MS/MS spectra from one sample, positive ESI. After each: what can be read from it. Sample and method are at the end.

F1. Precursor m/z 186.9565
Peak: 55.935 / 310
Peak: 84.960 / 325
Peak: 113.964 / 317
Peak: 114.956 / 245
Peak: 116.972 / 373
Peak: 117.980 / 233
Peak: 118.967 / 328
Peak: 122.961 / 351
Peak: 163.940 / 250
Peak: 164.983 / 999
Reads as inorganic or metal-containing ion. (p = 0.80). Retention 64 s.

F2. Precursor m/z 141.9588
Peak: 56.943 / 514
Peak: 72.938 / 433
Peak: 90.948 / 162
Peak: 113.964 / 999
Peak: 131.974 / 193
Reads as inorganic or metal-containing ion. (p = 0.80). Retention 65 s.

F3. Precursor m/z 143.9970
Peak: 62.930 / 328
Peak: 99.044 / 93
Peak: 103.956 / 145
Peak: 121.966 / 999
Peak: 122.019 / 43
Reads as inorganic or metal-containing ion. (p = 0.80). Retention 65 s.

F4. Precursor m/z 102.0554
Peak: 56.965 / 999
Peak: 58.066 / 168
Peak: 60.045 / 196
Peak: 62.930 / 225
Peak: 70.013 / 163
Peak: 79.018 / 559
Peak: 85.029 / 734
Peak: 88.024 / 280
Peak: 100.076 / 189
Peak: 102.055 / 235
Ion formula probably C4H8NO2+. Some main peaks are unassigned, so the spectrum may be mixed. Retention 66 s.

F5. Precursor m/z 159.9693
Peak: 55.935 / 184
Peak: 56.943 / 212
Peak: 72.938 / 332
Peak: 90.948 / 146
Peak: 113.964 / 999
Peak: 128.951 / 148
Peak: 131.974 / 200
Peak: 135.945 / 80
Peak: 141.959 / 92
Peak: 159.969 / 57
Reads as inorganic or metal-containing ion. (p = 0.80). Retention 66 s.

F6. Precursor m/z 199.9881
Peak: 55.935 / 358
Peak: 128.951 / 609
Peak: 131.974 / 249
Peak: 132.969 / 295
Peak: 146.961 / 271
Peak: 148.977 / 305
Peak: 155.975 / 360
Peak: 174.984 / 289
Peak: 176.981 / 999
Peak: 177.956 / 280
Reads as inorganic or metal-containing ion. (p = 0.80). Retention 66 s.

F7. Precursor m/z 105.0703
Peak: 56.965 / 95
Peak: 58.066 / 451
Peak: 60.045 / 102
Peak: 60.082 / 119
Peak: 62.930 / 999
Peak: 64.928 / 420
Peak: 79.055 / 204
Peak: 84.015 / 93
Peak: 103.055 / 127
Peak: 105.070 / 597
Ion formula probably C8H9+. May be an in-source fragment. Some main peaks are unassigned, so the spectrum may be mixed. Retention 67 s.

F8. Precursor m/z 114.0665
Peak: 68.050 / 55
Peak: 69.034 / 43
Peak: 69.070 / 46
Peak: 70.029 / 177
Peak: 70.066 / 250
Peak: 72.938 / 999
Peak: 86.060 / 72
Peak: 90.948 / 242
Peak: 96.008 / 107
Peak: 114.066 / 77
Ion formula probably C4H8N3O+. Retention 67 s.

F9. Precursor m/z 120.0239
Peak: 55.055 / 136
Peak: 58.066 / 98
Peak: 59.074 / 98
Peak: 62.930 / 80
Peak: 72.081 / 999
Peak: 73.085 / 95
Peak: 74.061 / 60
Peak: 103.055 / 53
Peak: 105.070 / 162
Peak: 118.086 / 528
Low-mass fragments fit 55.055 C4H7+. No confident formula. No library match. Retention 68 s.

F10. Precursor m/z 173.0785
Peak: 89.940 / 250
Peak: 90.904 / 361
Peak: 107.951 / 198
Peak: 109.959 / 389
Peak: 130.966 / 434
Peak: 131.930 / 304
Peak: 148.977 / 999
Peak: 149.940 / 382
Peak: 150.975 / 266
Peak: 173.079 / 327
Ion formula probably C6H14NaO4+. The call may need more than this one scan. Some main peaks are unassigned, so the spectrum may be mixed. Retention 68 s.

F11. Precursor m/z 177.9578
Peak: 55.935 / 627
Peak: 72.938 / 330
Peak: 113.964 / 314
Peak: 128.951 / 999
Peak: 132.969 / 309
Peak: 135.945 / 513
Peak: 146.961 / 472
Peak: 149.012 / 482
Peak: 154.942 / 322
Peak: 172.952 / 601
No confident formula. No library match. Retention 69 s.

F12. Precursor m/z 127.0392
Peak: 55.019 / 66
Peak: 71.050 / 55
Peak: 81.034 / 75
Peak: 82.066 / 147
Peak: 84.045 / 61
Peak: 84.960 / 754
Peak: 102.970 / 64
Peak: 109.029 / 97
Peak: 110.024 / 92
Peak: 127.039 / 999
Ion formula probably C6H7O3+. This scan alone may not settle the call. Retention 70 s.

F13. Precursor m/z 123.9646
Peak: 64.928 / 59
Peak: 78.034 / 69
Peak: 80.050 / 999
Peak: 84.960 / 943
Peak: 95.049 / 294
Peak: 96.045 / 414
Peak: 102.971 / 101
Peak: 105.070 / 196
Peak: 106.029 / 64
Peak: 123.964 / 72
No confident formula. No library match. Retention 70 s.

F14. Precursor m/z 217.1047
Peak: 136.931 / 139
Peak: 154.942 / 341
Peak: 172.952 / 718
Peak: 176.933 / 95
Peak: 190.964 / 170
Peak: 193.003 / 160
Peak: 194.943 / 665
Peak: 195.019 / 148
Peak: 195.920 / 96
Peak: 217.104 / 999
Reads as inorganic or metal-containing ion. This scan alone may not settle the call. (p = 0.78). Retention 70 s.

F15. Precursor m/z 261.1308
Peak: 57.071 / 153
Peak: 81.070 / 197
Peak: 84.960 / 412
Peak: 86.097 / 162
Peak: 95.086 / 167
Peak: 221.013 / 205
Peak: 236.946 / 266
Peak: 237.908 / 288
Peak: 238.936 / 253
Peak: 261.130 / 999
Low-mass fragments fit 95.086 C7H11+, 86.097 C5H12N+, 81.070 C6H9+, 57.071 C4H9+. No confident formula. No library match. Retention 71 s.

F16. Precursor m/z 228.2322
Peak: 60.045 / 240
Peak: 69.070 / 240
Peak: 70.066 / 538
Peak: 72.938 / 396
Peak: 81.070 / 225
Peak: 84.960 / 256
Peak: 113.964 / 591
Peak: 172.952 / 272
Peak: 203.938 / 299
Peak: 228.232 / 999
Ion formula probably C14H30NO+. Retention 71 s.

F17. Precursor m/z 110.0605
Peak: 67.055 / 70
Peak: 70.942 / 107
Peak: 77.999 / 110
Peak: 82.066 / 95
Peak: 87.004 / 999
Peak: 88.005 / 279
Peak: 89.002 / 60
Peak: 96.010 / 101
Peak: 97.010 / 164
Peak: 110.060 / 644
Ion formula C6H8NO+; adduct and structure open. Some main peaks are unassigned, so the spectrum may be mixed. Retention 73 s.

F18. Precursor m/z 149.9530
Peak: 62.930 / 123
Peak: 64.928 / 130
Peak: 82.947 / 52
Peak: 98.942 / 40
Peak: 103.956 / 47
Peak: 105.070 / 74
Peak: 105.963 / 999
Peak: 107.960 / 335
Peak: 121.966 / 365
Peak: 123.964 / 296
Losses from the precursor: CO2 to 105.963. No confident formula. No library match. Retention 73 s.

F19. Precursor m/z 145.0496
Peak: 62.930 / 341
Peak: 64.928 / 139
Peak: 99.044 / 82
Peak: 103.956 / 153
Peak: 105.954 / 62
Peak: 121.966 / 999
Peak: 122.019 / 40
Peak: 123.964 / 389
Ion formula C6H9O4+; adduct and structure open. Some main peaks are unassigned, so the spectrum may be mixed. Retention 74 s.

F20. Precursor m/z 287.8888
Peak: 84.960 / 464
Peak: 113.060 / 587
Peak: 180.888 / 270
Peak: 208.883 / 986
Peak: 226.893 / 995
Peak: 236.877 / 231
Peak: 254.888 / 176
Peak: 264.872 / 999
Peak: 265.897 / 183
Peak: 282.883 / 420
Reads as inorganic or metal-containing ion. (p = 0.80). Retention 75 s.

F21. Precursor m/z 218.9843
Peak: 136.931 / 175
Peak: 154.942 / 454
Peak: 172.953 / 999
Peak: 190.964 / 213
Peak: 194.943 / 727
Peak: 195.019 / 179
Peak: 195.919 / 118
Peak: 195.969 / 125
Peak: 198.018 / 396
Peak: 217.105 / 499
Reads as inorganic or metal-containing ion. This scan alone may not settle the call. (p = 0.78). Retention 75 s.

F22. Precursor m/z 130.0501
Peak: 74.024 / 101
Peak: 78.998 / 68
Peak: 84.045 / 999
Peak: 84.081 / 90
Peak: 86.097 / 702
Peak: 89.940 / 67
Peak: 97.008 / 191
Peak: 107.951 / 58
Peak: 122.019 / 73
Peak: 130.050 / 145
Likely Pyroglutamic acid, O=C1CCC(C(=O)O)N1 or a close isomer (C5H7NO3, [M+H]+). Class: Carboxylic acids and derivatives. (p = 0.77). Retention 75 s.
Peaks:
  74.024: C2H4NO2+ loss of C3H4O
  84.045: C4H6NO+ loss of CH2O2
  130.050: precursor
Possible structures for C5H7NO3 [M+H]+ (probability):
  Pyroglutamic acid, O=C1CCC(C(=O)O)N1 (0.39)
  4-hydroxy-2,3-dihydro-1H-pyrrole-2-carboxylic acid, O=C(O)C1CC(O)=CN1 (0.03)
  something else (0.58)

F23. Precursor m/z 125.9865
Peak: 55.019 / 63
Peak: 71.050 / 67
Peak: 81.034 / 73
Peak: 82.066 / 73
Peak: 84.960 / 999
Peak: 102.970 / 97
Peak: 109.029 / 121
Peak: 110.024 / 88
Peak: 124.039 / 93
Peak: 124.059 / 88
Reads as calcium adduct ion (CaC3H4NO2+). (p = 0.65). Retention 76 s.

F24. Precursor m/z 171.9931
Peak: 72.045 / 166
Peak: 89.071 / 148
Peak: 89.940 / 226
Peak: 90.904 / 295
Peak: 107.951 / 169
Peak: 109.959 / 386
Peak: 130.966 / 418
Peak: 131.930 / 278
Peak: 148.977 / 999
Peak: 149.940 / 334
Reads as inorganic or metal-containing ion. (p = 0.80). Retention 76 s.

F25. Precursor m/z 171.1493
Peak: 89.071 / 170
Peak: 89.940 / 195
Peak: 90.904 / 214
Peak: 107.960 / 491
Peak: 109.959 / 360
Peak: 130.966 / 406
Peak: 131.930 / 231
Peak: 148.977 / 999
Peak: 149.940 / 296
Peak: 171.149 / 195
Ion formula probably C9H19N2O+. This scan alone may not settle the call. Some main peaks are unassigned, so the spectrum may be mixed. Retention 79 s.

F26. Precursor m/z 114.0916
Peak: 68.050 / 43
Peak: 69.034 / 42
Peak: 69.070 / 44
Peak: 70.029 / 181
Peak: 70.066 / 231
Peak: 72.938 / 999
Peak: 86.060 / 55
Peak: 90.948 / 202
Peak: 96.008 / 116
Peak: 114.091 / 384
Likely formula C6H11NO ([M+H]+, ion C6H12NO+). Retention 80 s.

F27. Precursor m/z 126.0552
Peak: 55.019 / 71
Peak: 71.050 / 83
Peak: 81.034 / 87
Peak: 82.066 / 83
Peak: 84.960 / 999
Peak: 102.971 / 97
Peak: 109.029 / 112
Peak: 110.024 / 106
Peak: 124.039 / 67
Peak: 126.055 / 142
Ion formula probably C6H8NO2+. Some main peaks are unassigned, so the spectrum may be mixed. Retention 80 s.

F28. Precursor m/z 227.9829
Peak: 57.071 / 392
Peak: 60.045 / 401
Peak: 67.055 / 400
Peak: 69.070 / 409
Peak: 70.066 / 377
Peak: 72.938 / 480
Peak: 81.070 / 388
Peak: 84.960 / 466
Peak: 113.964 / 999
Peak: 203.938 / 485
Low-mass fragments fit 60.045 C2H6NO+. No confident formula. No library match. Retention 80 s.

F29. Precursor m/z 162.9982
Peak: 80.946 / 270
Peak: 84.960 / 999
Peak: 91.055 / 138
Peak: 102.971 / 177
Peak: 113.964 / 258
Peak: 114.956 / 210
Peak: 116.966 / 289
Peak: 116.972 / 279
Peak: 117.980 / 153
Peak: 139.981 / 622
Reads as inorganic or metal-containing ion. (p = 0.65). Retention 81 s.

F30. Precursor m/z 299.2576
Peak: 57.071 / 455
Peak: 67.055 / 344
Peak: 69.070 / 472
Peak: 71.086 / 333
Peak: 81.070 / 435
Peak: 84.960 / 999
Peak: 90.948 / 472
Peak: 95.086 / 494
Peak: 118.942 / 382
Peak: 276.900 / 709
Low-mass fragments fit 95.086 C7H11+, 81.070 C6H9+, 71.086 C5H11+, 69.070 C5H9+, 67.055 C5H7+, 57.071 C4H9+. No confident formula. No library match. Retention 81 s.

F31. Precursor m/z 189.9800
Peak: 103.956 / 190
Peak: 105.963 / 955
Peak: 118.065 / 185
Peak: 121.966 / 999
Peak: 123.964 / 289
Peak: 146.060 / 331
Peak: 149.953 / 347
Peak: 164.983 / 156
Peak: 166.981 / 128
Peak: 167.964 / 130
Reads as inorganic or metal-containing ion. (p = 0.80). Retention 82 s.

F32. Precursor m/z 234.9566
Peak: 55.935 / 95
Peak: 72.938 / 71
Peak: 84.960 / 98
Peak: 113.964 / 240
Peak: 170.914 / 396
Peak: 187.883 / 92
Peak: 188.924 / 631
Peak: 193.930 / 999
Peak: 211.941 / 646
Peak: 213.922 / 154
Reads as inorganic or metal-containing ion. (p = 0.80). Retention 82 s.

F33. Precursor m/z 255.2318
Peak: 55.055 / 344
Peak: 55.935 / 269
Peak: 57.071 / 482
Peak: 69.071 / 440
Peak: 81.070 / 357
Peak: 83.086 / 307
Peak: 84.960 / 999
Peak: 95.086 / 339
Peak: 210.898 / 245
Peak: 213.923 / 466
Ion formula C16H31O2+; adduct and structure open. Some main peaks are unassigned, so the spectrum may be mixed. Retention 83 s.

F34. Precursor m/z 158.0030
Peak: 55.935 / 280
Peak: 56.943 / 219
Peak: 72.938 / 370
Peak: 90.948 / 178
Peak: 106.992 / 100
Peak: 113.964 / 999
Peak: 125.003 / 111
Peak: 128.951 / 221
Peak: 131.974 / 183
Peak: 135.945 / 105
Reads as inorganic or metal-containing ion. (p = 0.80). Retention 83 s.

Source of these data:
Instrument: Q Exactive Plus
Method: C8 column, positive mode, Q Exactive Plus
Run type: pooled QC
Project: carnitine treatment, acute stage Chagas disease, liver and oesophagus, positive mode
